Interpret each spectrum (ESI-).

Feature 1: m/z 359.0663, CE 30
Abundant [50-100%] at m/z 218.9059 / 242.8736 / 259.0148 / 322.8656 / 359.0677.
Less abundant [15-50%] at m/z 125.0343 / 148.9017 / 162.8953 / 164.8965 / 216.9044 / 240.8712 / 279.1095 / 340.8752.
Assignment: Likely inorganic or metal-containing ion. The spectrum may be mixed. RT 43 s.

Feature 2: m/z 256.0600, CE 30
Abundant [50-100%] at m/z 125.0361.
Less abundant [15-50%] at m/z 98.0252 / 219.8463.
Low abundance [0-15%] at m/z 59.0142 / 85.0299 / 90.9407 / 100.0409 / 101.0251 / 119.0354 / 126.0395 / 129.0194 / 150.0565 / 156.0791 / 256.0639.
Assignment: No annotation. RT 49 s.

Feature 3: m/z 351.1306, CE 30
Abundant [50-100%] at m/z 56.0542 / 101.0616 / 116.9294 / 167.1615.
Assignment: Tentative composition C14H23O10-. Some main peaks are unassigned, so the spectrum may be mixed. RT 103 s.

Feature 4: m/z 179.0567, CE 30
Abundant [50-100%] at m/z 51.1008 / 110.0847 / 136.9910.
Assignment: The ion is C6H11O6-. Another ion of the same compound would help confirm this. Some main peaks are unassigned, so the spectrum may be mixed. RT 20 s.

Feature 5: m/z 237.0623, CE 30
Abundant [50-100%] at m/z 87.0090 [C3H3O3-].
Less abundant [15-50%] at m/z 74.0255 / 116.0362 / 129.0191 [C5H5O4-] / 138.9882 [C2H3O7- (C6H10O lost)].
Low abundance [0-15%] at m/z 51.0576 / 98.0255 / 118.0401.
Assignment: Tentative composition C8H13O8-. RT 44 s.

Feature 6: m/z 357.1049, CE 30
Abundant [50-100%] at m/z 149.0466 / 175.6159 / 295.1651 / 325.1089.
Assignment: Tentative composition C12H21O12-. Some main peaks are unassigned, so the spectrum may be mixed. RT 50 s.

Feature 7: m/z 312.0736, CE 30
Abundant [50-100%] at m/z 149.0127 / 150.0201 [C7H4NO3-].
Less abundant [15-50%] at m/z 312.0731 [precursor].
Low abundance [0-15%] at m/z 192.0316 [C9H6NO4-] / 258.1066.
Assignment: [M-H]- of C13H15NO8; a weak lead is OCC1OC(Oc2ccc3nc(O)oc3c2)C(O)C(O)C1O or something close to it. RT 69 s.
Chance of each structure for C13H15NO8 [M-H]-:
  OCC1OC(Oc2ccc3nc(O)oc3c2)C(O)C(O)C1O 0.30
  OCC1OC(Oc2ccc3oc(O)nc3c2)C(O)C(O)C1O 0.15
  O=c1[nH]c2c(OC3OC(CO)C(O)C(O)C3O)cccc2o1 0.12
  other 0.43

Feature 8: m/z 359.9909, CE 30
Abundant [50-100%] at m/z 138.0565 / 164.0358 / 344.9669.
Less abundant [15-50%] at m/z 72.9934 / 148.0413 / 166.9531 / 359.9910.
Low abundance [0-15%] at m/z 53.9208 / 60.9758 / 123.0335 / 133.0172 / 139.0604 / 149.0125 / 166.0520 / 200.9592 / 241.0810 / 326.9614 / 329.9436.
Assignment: Unassigned. RT 101 s.

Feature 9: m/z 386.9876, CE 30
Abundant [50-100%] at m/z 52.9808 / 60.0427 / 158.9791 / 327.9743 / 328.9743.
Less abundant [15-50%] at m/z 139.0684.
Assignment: Likely inorganic or metal-containing ion. RT 99 s.

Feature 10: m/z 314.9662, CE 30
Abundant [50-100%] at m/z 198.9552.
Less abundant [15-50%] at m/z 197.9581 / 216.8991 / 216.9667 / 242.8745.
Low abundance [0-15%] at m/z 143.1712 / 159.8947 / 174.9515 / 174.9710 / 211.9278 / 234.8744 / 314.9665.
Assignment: Likely inorganic or metal-containing ion. RT 42 s.

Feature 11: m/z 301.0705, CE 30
Abundant [50-100%] at m/z 89.0249 [C3H5O3-] / 182.8604 / 265.0938 [C10H17O8- (HCl lost)].
Less abundant [15-50%] at m/z 59.0143 [C2H3O2-] / 71.0142 [C3H3O2-] / 101.0250 [C4H5O3-] / 113.0249 [C5H5O3-] / 119.0359 [C4H7O4-] / 184.8598.
Low abundance [0-15%] at m/z 51.0369 / 105.1181 / 119.9218 / 164.8965.
Assignment: Ion C10H18ClO8-, likely [M+Cl]- of C10H18O8; structure open. Class: Organooxygen compounds. Another ion of the same compound would help confirm this. RT 44 s.

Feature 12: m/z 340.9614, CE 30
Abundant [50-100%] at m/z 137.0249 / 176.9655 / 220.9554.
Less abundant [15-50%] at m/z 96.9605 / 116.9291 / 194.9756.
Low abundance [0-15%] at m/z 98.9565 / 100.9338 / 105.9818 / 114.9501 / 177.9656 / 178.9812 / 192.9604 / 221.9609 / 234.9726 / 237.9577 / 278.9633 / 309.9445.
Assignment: Likely inorganic or metal-containing ion. RT 41 s.

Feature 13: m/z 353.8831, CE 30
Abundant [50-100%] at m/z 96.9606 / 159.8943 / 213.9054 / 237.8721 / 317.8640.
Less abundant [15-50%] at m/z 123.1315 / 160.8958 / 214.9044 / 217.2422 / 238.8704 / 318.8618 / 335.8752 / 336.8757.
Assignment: Likely inorganic or metal-containing ion. RT 39 s.

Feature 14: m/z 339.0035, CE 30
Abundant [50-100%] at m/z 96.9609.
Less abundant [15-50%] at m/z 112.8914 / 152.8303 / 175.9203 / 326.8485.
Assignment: Tentative formulas, best first: C10H11O11S-, score 0.12. RT 40 s.

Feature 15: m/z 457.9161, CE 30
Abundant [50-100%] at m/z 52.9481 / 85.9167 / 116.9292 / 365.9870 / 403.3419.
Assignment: Likely inorganic or metal-containing ion. RT 97 s.

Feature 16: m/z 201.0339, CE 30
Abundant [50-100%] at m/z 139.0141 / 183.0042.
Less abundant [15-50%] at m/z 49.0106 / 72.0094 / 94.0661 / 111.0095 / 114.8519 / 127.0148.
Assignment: No confident match or formula. The spectrum may be mixed. RT 107 s.

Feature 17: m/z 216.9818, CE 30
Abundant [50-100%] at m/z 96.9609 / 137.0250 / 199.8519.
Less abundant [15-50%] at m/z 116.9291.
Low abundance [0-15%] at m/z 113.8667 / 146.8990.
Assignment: Ion C7H5O6S-, likely [M-H]- of C7H6O6S; structure open. The spectrum may be mixed. RT 43 s.

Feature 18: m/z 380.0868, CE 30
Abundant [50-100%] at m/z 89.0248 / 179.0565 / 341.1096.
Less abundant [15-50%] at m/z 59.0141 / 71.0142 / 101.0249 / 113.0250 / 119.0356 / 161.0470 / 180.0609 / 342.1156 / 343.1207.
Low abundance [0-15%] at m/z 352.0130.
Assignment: Unassigned. RT 48 s.

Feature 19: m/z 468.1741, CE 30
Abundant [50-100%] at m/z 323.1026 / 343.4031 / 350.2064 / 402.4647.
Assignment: Tentative composition C18H30NO13-. Some main peaks are unassigned, so the spectrum may be mixed. RT 82 s.

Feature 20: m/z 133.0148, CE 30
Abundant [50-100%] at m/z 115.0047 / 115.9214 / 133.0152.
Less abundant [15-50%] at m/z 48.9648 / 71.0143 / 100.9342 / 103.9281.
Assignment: Ion C4H5O5-, likely [M-H]- of C4H6O5; structure open. The spectrum may be mixed. RT 67 s.

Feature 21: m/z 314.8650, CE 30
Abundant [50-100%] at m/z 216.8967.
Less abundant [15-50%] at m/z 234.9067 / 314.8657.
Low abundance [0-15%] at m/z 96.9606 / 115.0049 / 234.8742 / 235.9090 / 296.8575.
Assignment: Likely inorganic or metal-containing ion. RT 40 s.

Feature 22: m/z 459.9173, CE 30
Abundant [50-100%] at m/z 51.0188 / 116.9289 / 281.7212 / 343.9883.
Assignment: Likely inorganic or metal-containing ion. RT 97 s.

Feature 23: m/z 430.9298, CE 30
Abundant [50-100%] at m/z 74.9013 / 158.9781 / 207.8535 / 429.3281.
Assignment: Likely inorganic or metal-containing ion. RT 64 s.

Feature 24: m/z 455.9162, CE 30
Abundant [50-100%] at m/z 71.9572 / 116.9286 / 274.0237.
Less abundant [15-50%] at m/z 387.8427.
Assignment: Likely inorganic or metal-containing ion. RT 98 s.

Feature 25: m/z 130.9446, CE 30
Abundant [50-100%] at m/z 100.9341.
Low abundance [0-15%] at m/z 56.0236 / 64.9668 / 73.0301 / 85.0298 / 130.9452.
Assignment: Mass differences fit CH2O to 100.9341. The spectrum may be mixed. RT 54 s.

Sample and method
Instrument: Thermo Orbitrap Exploris 120
Group: thermophile
Material: sterilized milk culture
Treatment: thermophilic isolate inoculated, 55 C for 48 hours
Method: negative ion mode
Strain: isolate BR2
Sample: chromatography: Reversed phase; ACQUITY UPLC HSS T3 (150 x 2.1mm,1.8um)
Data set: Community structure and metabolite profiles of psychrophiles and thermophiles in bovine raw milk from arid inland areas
